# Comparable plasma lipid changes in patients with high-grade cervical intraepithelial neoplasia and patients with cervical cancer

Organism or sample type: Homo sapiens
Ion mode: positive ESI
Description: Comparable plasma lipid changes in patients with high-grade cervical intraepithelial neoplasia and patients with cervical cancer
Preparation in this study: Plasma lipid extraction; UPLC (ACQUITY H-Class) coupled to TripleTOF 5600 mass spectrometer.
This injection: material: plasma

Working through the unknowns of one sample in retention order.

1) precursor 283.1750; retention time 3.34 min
283.1764 100 precursor
283.1717 55
177.1119 17 C8H17O4+ (C4H10O3 lost)
89.0561 5
Assignment: [M+H]+ of C12H26O7; a weak lead is Hexaethylene glycol, OCCOCCOCCOCCOCCOCCO or something close to it. Estimated probability 0.52.
Candidates for C12H26O7 [M+H]+, with the chance of each: Hexaethylene glycol, OCCOCCOCCOCCOCCOCCO, p=0.48 | none of these, p=0.52

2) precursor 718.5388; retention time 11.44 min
718.5439 100 precursor
718.5325 76 precursor
577.5044 14
577.5281 10 C34H74O4P+ (C5H3NO4 lost)
577.5179 7 C37H69O4+ (C2H8NO4P lost)
577.5349 7 C34H74O4P+ (C5H3NO4 lost)
577.5417 7
184.0666 3
571.7737 3
Assignment: Tentative composition C39H77NO8P+. Estimated probability 0.71.

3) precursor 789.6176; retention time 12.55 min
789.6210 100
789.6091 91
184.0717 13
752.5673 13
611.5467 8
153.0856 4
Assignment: Tentatively the lipid PC 36:1 (C44H86NO8P, [M+H]+). What was isolated is the M+1 isotope of that ion. Estimated probability 0.63.

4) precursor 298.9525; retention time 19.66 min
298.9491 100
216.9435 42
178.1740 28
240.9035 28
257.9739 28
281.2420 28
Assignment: Likely inorganic or metal-containing ion. Estimated probability 0.65.
